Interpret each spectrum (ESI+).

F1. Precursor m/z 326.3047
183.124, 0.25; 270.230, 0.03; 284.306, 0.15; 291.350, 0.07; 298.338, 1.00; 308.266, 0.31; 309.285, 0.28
Composition C20H40NO2+; not identified further. This scan alone may not settle the call. Some main peaks are unassigned, so the spectrum may be mixed. Eluted at 17.1 min.

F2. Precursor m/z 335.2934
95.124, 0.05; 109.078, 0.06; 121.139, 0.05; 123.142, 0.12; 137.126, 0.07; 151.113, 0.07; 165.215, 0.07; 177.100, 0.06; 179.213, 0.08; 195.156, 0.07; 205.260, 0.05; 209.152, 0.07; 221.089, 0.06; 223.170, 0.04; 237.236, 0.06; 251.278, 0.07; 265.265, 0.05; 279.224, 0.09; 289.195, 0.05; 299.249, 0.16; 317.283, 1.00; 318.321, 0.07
Tentative composition C22H39O2+. Eluted at 17.2 min.
Fragment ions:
  m/z 317.283 C22H37O+

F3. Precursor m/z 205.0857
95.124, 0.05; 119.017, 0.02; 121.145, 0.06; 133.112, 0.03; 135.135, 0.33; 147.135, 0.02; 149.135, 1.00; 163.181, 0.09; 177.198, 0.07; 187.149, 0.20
Composition C12H13O3+; not identified further. This scan alone may not settle the call. Some main peaks are unassigned, so the spectrum may be mixed. Eluted at 17.2 min.

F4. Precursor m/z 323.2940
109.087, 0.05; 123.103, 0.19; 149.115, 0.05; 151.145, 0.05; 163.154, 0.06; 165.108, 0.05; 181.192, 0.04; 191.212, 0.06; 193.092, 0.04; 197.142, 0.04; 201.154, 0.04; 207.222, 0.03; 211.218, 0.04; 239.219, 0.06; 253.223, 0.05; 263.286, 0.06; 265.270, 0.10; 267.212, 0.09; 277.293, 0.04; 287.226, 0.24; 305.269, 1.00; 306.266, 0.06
Composition C21H39O2+; not identified further. This scan alone may not settle the call. Some main peaks are unassigned, so the spectrum may be mixed. Eluted at 17.2 min.

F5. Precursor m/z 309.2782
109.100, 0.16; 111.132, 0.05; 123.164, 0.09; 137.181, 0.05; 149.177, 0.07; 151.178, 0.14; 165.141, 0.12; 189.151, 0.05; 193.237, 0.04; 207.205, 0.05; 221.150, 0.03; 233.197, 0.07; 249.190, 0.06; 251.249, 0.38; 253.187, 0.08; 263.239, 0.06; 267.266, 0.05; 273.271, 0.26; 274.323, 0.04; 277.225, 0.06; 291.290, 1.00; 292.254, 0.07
Composition C20H37O2+; not identified further. This scan alone may not settle the call. Some main peaks are unassigned, so the spectrum may be mixed. Eluted at 17.3 min.

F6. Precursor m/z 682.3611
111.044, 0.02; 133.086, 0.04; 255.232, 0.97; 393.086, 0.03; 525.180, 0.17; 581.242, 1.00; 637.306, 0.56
Losses from the precursor: C2H7N to 637.306. Formula candidates: C35H56NO10S+ (100% of fragment height); C31H56NO15+ (97% of fragment height). Under C35H56NO10S+: peaks explained: 637.306 C33H49O10S+, 581.242 C29H41O10S+, 525.180 C25H33O10S+, 255.232 C16H31O2+. Eluted at 17.4 min.

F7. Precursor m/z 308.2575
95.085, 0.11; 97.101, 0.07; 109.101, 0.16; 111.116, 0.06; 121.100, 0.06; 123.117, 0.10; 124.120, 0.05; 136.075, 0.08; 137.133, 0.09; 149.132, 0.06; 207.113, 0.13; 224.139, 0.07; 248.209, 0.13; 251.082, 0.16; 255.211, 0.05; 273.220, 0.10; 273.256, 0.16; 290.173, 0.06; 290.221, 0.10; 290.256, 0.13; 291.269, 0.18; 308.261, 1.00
Losses from the precursor: H2O + NH3 to 273.220. Low-mass fragments fit 149.132 C11H17+, 137.133 C10H17+, 123.117 C9H15+, 111.116 C8H15+, 109.101 C8H13+, 97.101 C7H13+, 95.085 C7H11+. Eluted at 17.5 min.

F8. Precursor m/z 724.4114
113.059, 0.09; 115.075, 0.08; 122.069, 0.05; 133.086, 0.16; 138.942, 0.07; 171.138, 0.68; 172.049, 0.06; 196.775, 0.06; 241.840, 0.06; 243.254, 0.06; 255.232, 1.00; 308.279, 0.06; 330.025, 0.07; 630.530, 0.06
Low-mass fragments fit 171.138 C10H19O2+, 133.086 C6H13O3+. Eluted at 17.5 min.

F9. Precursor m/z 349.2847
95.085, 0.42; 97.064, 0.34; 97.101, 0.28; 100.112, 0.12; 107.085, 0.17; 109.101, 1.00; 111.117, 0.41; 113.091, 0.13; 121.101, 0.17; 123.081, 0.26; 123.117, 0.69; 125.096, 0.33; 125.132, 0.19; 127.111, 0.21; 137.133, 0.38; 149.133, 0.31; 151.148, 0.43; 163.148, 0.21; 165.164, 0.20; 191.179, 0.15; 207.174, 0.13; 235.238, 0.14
Formula candidates: C21H37N2O2+ (97% of fragment height). If right, neutral C21H36N2O2, [M+H]+. Under C21H37N2O2+: assigned ions: 207.174 C14H23O+, 191.179 C14H23+, 165.164 C12H21+, 163.148 C12H19+, 151.148 C11H19+, 149.133 C11H17+, 137.133 C10H17+, 127.111 C8H15O+, 125.132 C9H17+, 125.096 C8H13O+, 123.117 C9H15+, 123.081 C8H11O+, 121.101 C9H13+, 111.117 C8H15+, 109.101 C8H13+, 107.085 C8H11+, 100.112 C6H14N+, 97.101 C7H13+, 97.064 C6H9O+, 95.085 C7H11+. Eluted at 17.6 min.

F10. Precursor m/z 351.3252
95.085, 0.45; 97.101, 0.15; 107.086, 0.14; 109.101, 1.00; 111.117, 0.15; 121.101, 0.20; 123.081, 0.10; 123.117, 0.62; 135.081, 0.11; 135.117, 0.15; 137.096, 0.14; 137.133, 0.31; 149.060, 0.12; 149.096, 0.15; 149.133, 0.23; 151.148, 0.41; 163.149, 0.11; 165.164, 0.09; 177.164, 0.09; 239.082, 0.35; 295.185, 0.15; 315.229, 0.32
Likely formula C23H42O2 ([M+H]+, ion C23H43O2+). Eluted at 17.8 min.
Fragment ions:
  m/z 95.085 C7H11+
  m/z 97.101 C7H13+
  m/z 107.086 C8H11+
  m/z 109.101 C8H13+
  m/z 111.117 C8H15+
  m/z 121.101 C9H13+
  m/z 123.081 C8H11O+
  m/z 123.117 C9H15+
  m/z 135.081 C9H11O+
  m/z 135.117 C10H15+
  m/z 137.096 C9H13O+
  m/z 137.133 C10H17+
  m/z 149.096 C10H13O+
  m/z 149.133 C11H17+
  m/z 151.148 C11H19+
  m/z 163.149 C12H19+
  m/z 165.164 C12H21+
  m/z 177.164 C13H21+

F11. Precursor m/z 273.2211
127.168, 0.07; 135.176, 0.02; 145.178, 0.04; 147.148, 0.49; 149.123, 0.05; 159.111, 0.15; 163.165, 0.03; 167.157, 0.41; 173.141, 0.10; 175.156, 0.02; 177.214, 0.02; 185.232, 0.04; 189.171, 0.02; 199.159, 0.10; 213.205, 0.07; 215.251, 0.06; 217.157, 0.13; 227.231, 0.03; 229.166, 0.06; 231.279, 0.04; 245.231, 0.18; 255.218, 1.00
Composition C19H29O+; not identified further. This scan alone may not settle the call. Some main peaks are unassigned, so the spectrum may be mixed. Eluted at 17.8 min.

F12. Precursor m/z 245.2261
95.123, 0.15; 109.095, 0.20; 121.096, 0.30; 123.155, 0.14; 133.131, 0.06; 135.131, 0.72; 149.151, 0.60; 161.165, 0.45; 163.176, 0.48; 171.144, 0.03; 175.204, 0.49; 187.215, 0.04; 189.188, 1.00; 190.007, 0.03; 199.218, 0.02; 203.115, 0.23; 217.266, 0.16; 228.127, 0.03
Composition C18H29+; not identified further. This scan alone may not settle the call. Some main peaks are unassigned, so the spectrum may be mixed. Eluted at 17.9 min.

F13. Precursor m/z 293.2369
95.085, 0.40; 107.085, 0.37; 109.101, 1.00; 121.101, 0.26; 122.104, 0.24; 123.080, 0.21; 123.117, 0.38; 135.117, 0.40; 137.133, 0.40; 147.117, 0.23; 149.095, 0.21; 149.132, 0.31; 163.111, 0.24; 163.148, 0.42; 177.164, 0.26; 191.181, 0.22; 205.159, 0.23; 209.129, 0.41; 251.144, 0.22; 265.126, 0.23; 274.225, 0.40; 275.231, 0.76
Unassigned. Eluted at 18.0 min.

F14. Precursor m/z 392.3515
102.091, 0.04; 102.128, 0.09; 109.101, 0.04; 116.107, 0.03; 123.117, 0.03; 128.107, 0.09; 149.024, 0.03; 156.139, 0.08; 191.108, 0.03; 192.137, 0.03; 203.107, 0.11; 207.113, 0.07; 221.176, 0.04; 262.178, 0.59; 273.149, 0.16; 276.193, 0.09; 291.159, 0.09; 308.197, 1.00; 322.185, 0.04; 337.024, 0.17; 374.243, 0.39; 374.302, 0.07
Low-mass fragments fit 156.139 C9H18NO+, 128.107 C7H14NO+, 102.128 C6H16N+. Eluted at 18.1 min.

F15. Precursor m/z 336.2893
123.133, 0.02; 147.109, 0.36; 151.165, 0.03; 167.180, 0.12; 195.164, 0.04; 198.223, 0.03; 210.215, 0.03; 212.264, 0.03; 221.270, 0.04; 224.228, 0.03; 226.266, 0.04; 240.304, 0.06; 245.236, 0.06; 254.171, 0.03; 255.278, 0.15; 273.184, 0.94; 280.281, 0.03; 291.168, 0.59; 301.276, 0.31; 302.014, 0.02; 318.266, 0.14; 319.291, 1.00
Tentative composition C21H38NO2+. Some main peaks are unassigned, so the spectrum may be mixed. Eluted at 18.2 min.

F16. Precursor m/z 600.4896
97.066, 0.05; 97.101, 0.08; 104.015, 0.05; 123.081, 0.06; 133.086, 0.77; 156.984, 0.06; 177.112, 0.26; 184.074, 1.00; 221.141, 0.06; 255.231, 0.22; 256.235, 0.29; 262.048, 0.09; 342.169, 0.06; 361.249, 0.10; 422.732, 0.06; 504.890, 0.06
Low-mass fragments fit 133.086 C6H13O3+, 123.081 C8H11O+, 97.101 C7H13+. Eluted at 18.2 min.

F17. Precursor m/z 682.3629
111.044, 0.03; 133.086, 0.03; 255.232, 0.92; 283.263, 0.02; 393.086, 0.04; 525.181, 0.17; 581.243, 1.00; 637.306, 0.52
Losses from the precursor: C2H7N to 637.306. Formula candidates: C31H56NO15+ (100% of fragment height). Under C31H56NO15+: assigned ions: 637.306 C29H49O15+, 581.243 C25H41O15+, 525.181 C21H33O15+, 255.232 C16H31O2+. Eluted at 18.6 min.

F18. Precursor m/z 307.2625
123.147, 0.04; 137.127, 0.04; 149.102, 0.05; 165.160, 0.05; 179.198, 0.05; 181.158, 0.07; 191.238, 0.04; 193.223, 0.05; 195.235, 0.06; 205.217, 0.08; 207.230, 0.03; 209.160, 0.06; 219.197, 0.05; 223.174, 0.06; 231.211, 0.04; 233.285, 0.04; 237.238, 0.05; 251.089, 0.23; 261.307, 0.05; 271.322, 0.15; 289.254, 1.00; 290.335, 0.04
Likely formula C20H34O2 ([M+H]+, ion C20H35O2+). Eluted at 18.6 min.
Fragment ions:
  m/z 181.158 C12H21O+
  m/z 289.254 C20H33O+

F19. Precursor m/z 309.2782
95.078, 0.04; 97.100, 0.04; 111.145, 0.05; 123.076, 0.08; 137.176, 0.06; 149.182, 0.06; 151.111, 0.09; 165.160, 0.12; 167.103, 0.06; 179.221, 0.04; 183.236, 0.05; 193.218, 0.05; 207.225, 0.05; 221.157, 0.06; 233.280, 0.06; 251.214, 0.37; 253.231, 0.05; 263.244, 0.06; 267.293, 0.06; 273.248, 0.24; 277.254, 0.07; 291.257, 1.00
Tentative composition C20H37O2+. Some main peaks are unassigned, so the spectrum may be mixed. Eluted at 18.6 min.

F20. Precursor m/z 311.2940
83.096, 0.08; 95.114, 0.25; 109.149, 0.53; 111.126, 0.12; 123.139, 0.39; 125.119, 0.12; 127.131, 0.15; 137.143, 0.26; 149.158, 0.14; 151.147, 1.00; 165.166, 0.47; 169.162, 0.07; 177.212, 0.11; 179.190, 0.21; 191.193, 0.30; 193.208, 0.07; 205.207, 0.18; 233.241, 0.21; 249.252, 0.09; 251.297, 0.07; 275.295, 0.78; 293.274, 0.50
Tentative composition C20H39O2+. Some main peaks are unassigned, so the spectrum may be mixed. Eluted at 18.9 min.

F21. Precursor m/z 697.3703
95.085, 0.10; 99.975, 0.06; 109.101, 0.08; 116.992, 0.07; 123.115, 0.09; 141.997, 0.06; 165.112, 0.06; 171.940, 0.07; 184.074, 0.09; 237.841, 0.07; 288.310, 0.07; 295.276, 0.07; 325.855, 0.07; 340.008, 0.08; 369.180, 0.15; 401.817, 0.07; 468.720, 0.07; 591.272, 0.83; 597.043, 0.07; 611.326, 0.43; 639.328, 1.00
Low-mass fragments fit 109.101 C8H13+, 95.085 C7H11+. Eluted at 19.0 min.

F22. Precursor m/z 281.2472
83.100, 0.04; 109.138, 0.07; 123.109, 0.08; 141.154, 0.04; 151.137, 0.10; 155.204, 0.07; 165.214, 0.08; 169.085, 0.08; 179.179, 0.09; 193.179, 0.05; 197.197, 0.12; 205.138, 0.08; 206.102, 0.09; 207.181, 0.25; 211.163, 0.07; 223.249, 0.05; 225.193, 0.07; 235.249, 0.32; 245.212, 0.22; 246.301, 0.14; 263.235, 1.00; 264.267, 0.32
Tentative composition C18H33O2+. Some main peaks are unassigned, so the spectrum may be mixed. Eluted at 19.1 min.

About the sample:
Organism or sample type: Homo sapiens
Acquired on: LTQ Orbitrap Velos
Extract: MPLEx chloroform phase (lipids)
Material: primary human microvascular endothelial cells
Time: 36 h
Method: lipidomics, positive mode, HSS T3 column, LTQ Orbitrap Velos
Treatment: icMERS-CoV infection
Title: Primary human microvascular endothelial cells lipidome response to an icMERS (GNPS)
